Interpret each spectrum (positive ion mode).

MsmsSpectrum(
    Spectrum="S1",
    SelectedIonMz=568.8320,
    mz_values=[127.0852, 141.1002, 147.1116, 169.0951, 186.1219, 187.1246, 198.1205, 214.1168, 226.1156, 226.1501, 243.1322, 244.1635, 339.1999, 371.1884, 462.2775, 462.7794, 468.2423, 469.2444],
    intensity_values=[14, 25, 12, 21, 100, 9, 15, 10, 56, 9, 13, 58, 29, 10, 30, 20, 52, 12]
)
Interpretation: Low-mass fragments fit 147.1116 C6H15N2O2+. Retention time: 235 s.

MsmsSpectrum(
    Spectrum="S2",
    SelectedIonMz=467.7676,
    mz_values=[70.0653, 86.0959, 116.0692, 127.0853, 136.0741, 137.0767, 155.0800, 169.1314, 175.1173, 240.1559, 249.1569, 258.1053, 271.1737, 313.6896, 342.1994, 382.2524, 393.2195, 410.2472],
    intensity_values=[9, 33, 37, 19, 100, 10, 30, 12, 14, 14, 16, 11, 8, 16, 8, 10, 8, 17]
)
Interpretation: Low-mass fragments fit 116.0692 C5H10NO2+, 86.0959 C5H12N+, 70.0653 C4H8N+. Retention time: 237 s.

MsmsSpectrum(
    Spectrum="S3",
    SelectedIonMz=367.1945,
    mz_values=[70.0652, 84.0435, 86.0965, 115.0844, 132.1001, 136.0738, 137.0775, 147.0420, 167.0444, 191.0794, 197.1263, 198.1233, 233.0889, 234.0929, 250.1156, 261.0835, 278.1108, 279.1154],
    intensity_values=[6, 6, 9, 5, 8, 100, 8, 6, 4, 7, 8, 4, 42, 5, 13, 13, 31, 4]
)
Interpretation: Low-mass fragments fit 86.0965 C5H12N+, 84.0435 C4H6NO+, 70.0652 C4H8N+. Retention time: 237 s.

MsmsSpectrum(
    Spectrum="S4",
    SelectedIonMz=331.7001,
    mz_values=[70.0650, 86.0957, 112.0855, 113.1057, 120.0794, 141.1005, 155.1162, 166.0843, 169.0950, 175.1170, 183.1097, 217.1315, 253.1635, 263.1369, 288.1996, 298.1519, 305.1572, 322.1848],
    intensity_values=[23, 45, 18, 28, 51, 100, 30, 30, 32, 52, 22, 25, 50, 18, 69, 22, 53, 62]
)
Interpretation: Low-mass fragments fit 86.0957 C5H12N+, 70.0650 C4H8N+. Retention time: 238 s.

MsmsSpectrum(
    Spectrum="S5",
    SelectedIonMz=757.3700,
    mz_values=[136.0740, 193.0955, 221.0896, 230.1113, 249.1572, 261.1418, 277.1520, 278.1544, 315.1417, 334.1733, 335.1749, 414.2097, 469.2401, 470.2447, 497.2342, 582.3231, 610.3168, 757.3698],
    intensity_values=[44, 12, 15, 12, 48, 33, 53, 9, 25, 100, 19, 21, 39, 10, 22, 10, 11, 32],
    annotation=["C6H8N4+•", "", "", "", "", "", "", "", "", "", "", "", "", "", "", "", "C31H48NO11+", "precursor"]
)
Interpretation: [M+H]+ of C37H52N6O11; a weak lead is CC(C)CC(NC(=O)C(N)Cc1ccc(O)cc1)C(=O)NCC(=O)NC(Cc1ccc(O)cc1)C(=O)NC(CC(C)C)C(=O)NC(CCC(=O)O)C(=O)O or something close to it. Likely class: Polypeptides. Retention time: 240 s.
Chance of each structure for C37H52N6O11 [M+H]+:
  CC(C)CC(NC(=O)C(N)Cc1ccc(O)cc1)C(=O)NCC(=O)NC(Cc1ccc(O)cc1)C(=O)NC(CC(C)C)C(=O)NC(CCC(=O)O)C(=O)O (0.67)
  not listed (0.33)

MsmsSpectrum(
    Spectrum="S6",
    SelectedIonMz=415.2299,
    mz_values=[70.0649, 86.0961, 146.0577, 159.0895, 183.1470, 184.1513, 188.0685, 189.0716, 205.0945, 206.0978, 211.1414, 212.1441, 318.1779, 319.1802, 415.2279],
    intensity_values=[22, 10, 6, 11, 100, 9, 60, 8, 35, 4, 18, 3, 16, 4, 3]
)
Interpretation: Ion formula C22H31N4O4+; adduct and structure open. Retention time: 241 s.

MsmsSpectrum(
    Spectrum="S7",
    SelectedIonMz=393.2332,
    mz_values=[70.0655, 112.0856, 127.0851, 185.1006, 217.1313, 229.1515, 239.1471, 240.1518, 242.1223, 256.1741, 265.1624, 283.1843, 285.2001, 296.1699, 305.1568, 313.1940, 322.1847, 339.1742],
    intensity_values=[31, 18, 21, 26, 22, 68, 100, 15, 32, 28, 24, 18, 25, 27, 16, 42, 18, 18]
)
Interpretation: Low-mass fragments fit 70.0655 C4H8N+. Retention time: 242 s.

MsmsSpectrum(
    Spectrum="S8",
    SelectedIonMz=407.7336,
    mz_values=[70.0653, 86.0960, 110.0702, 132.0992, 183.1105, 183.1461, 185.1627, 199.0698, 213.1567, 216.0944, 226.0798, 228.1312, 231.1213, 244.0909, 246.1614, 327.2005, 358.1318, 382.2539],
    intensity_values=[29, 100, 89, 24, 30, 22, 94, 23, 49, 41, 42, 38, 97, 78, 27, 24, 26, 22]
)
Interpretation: Low-mass fragments fit 86.0960 C5H12N+, 70.0653 C4H8N+. Retention time: 243 s.

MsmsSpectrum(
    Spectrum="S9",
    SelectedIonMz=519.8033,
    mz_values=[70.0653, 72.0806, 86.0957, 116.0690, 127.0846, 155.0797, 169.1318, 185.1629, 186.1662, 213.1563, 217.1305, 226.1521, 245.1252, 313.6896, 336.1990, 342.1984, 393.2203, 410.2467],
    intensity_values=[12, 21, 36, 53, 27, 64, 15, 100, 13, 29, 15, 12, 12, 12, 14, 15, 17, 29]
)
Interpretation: Low-mass fragments fit 86.0957 C5H12N+, 72.0806 C4H10N+, 70.0653 C4H8N+. Retention time: 244 s.

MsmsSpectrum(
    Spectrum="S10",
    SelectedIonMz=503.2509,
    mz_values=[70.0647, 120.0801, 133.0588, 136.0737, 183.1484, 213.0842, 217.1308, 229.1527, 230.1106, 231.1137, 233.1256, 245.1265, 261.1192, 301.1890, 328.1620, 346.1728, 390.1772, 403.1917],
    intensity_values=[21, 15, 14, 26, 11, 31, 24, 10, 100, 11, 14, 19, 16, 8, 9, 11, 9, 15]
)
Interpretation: Low-mass fragments fit 120.0801 C8H10N+, 70.0647 C4H8N+. Retention time: 245 s.

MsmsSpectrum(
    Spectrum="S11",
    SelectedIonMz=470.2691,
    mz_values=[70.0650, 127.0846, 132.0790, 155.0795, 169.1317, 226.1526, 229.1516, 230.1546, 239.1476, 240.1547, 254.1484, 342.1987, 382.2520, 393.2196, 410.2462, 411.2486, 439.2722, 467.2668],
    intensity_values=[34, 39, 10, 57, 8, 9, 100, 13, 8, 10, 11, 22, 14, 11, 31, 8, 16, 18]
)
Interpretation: Neutral losses: C2H4O2 to 410.2462. Low-mass fragments fit 70.0650 C4H8N+. Retention time: 247 s.

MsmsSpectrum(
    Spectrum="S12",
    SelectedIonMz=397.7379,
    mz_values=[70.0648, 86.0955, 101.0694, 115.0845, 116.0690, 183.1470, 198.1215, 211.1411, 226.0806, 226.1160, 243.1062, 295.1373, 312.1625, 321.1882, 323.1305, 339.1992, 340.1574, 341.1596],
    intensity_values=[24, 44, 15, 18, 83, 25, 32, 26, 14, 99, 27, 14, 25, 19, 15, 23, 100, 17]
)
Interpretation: Low-mass fragments fit 86.0955 C5H12N+, 70.0648 C4H8N+. Retention time: 248 s.

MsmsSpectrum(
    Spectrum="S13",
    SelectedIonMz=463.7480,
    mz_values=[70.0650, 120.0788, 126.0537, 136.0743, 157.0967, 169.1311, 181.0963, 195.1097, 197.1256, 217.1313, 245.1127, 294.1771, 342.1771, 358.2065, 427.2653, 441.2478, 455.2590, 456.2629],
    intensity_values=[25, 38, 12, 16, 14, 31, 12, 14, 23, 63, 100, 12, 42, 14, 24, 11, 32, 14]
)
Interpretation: Low-mass fragments fit 70.0650 C4H8N+. Retention time: 250 s.

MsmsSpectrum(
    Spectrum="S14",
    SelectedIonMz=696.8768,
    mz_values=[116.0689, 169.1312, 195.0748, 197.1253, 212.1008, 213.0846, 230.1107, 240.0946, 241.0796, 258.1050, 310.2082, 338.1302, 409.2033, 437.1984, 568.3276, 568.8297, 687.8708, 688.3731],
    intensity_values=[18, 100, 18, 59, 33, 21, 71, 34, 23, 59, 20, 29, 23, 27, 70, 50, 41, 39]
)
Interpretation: Unassigned. Retention time: 252 s.

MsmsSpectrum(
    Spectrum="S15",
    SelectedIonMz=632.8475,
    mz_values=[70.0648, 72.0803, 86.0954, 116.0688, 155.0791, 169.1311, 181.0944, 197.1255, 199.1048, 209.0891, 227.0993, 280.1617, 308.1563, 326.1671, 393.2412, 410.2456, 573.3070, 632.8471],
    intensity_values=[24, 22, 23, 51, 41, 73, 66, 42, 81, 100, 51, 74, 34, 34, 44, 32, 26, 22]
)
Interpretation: Low-mass fragments fit 86.0954 C5H12N+, 72.0803 C4H10N+, 70.0648 C4H8N+. Retention time: 252 s.

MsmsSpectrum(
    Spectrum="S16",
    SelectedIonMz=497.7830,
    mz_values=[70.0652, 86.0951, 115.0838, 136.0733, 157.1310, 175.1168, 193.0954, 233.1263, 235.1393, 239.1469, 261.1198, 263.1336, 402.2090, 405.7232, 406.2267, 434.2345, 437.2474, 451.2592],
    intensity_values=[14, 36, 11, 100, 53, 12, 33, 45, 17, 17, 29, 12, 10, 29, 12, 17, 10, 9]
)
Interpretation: Low-mass fragments fit 86.0951 C5H12N+, 70.0652 C4H8N+. Retention time: 252 s.

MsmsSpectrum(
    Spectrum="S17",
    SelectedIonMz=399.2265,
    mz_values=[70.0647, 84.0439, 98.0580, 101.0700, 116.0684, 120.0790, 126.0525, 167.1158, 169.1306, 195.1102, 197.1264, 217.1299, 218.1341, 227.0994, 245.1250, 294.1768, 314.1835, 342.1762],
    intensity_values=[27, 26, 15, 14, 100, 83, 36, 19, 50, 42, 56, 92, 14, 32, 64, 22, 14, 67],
    annotation=["C4H8N+", "C4H6NO+", "", "C4H9N2O+", "", "", "C4H6N4O+•", "", "", "", "C10H17N2O2+", "C8H17N4O3+", "", "C5H15N4O6+", "", "", "", "C16H26N2O6+•"]
)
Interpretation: Ion formula probably C18H31N4O6+. Retention time: 254 s.

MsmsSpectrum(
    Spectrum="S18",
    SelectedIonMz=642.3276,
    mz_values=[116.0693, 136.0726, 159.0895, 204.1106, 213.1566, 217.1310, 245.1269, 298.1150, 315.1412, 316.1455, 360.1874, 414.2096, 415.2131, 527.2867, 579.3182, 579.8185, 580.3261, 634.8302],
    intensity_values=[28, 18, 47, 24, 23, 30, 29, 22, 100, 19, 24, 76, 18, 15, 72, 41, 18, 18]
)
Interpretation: Low-mass fragments fit 116.0693 C5H10NO2+. Retention time: 256 s.

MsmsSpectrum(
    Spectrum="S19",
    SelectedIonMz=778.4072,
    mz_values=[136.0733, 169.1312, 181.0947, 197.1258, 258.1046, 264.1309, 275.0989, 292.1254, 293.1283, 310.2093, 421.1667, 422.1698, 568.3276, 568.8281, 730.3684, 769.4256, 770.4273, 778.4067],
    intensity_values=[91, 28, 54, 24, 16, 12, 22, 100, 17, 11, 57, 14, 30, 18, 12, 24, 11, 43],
    annotation=["", "", "", "C8H15N5O+•", "C5H16N5O7+", "", "C9H15N4O6+", "C9H18N5O6+", "", "", "", "", "", "", "C39H50N6O8+•", "", "", "precursor"]
)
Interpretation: Ion formula probably C40H56N7O9+. This scan alone may not settle the call. Retention time: 257 s.
Chance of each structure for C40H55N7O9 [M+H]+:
  CCC(C)C(N)C(=O)NC(C(=O)NC(Cc1ccc(O)cc1)C(=O)N1CCCC1C(=O)NC(Cc1c[nH]c2ccccc12)C(=O)NC(C(=O)O)C(C)O)C(C)C (0.15)
  not listed (0.85)

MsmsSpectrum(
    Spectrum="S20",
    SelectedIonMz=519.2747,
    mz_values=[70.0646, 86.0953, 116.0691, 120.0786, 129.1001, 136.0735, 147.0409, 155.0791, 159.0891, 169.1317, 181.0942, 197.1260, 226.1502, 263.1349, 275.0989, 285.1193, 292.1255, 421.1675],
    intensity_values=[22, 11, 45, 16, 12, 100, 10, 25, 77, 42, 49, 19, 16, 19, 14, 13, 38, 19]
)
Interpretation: Low-mass fragments fit 116.0691 C5H10NO2+, 86.0953 C5H12N+, 70.0646 C4H8N+. Retention time: 257 s.

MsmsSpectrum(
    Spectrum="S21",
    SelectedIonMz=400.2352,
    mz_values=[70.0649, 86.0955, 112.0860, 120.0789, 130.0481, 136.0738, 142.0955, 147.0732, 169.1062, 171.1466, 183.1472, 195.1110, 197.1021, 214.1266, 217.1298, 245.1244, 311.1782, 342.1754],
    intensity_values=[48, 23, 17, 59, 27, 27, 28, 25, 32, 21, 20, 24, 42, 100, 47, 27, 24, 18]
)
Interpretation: Low-mass fragments fit 112.0860 C5H10N3+, 86.0955 C5H12N+, 70.0649 C4H8N+. Retention time: 258 s.

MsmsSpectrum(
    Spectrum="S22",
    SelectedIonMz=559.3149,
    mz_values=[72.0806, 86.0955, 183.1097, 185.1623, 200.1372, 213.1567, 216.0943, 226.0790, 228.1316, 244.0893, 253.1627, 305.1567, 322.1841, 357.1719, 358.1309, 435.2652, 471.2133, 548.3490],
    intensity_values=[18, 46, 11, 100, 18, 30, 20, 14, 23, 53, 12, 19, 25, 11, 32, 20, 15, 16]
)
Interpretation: Low-mass fragments fit 86.0955 C5H12N+, 72.0806 C4H10N+. Retention time: 259 s.

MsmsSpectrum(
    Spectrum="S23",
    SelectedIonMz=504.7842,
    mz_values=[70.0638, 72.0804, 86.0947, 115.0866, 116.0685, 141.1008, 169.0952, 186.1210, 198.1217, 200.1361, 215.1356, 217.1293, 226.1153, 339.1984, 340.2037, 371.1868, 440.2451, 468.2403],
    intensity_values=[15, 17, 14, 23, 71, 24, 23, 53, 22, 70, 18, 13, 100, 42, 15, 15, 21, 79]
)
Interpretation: Low-mass fragments fit 115.0866 C5H11N2O+, 72.0804 C4H10N+, 70.0638 C4H8N+. Retention time: 261 s.

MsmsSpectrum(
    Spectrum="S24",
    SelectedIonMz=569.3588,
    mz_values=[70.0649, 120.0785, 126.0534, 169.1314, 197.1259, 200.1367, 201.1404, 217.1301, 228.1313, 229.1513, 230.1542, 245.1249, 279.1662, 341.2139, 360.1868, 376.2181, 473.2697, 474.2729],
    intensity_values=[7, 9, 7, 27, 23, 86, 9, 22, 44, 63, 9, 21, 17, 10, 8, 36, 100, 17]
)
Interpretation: Low-mass fragments fit 70.0649 C4H8N+. Retention time: 262 s.

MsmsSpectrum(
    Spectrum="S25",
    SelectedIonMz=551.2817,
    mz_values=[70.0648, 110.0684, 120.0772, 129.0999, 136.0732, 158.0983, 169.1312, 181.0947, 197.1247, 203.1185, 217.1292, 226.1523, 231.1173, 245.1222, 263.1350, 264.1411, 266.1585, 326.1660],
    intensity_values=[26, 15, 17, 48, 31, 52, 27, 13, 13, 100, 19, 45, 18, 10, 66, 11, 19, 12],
    annotation=["C4H8N+", "", "C3H10N3O2+", "", "", "", "", "", "C5H17N4O4+", "C12H15N2O+", "C8H17N4O3+", "C9H18N6O+•", "C18H15+", "C9H17N4O4+", "C9H19N4O5+", "", "", ""]
)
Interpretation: Ion formula probably C25H39N6O8+. This spectrum alone may not be enough to confirm it. Retention time: 263 s.
Chance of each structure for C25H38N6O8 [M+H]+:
  CC(C)CC(N)C(=O)NC(CCC(N)=O)C(=O)NCC(=O)NC(Cc1ccccc1)C(=O)NC(CO)C(=O)O (in silico) (0.13)
  not listed (0.87)

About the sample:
Source given for the study: food metagenome
MS platform: maXis
Study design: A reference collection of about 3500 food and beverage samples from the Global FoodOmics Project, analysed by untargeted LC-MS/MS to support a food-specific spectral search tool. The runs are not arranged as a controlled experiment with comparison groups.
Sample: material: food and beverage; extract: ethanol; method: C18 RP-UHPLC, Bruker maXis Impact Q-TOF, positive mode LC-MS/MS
Study: Global Foodomics dataset 3500
